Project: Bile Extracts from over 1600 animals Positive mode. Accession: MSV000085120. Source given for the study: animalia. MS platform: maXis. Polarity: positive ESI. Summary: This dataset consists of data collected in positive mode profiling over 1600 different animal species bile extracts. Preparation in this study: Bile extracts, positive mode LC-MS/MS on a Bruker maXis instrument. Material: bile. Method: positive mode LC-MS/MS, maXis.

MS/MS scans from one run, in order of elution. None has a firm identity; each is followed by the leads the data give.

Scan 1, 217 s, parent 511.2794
493.2714 (100) (C29H37N2O5+), 368.2550 (46), 353.2502 (38) (C24H33O2+), 335.2346 (35), 511.2802 (30) (C29H39N2O6+ (precursor)), 126.0269 (28), 494.2698 (27), 208.0668 (20), 386.2693 (18) (C24H36NO3+), 460.2477 (16)
Result: Best ion formula, uncertain: C29H39N2O6+.
Ranked candidates for C29H38N2O6 [M+H]+: Maltophilin, CCC1CC2CC3C4CC=CC(=O)NCCC(O)C5NC(=O)C(=C(O)C=CC4CC(=O)C3C2C1C)C5=O, p=0.20 | other, p=0.80

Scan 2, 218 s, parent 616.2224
148.0065 (100) (C4H6NO3S+), 502.2609 (30), 520.2734 (19) (C26H43NNaO6S+), 484.2450 (15), 536.2368 (14) (C24H42NO8S2+), 536.2653 (14) (C26H43NNaO7S+), 126.0285 (12), 503.2761 (11), 462.2693 (10), 480.2748 (10)
Result: Best ion formula, uncertain: C26H43NNaO10S2+. Another ion of the same compound would help confirm this.

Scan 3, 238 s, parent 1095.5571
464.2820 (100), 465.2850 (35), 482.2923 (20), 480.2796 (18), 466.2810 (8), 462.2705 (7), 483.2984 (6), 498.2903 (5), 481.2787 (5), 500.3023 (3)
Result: Best ion formula, uncertain: C53H88N2NaO16S2+. Another ion of the same compound would help confirm this.

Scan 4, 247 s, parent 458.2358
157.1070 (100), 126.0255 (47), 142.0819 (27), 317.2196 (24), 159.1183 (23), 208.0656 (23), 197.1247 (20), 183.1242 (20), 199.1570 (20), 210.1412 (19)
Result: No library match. Formula: undetermined. Neutral losses: C2H8NO4P to 317.2196.

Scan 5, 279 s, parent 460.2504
157.1057 (100) (C9H17S+), 159.1211 (31) (C9H19S+), 126.0275 (27), 158.1090 (20), 335.2383 (16), 209.1355 (16) (C13H21S+), 155.0862 (15) (C12H11+), 317.2321 (15) (C21H33S+), 197.1354 (9) (C12H21S+), 195.1194 (9) (C12H19S+)
Result: Best ion formula, uncertain: C26H38NO4S+. Another ion of the same compound would help confirm this.

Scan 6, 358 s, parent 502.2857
459.2445 (100) (C21H41NaO7P+), 195.0057 (33), 460.2502 (31), 339.2923 (26), 441.2360 (16) (C21H39NaO6P+), 340.2914 (14), 177.0021 (13), 120.9714 (12), 339.2333 (11), 502.2928 (9) (C23H46NNaO7P+ (precursor))
Result: C23H46NNaO7P+; most likely C23H46NO7P as [M+Na]+. No structure assigned. Likely class: Glycerophospholipids.
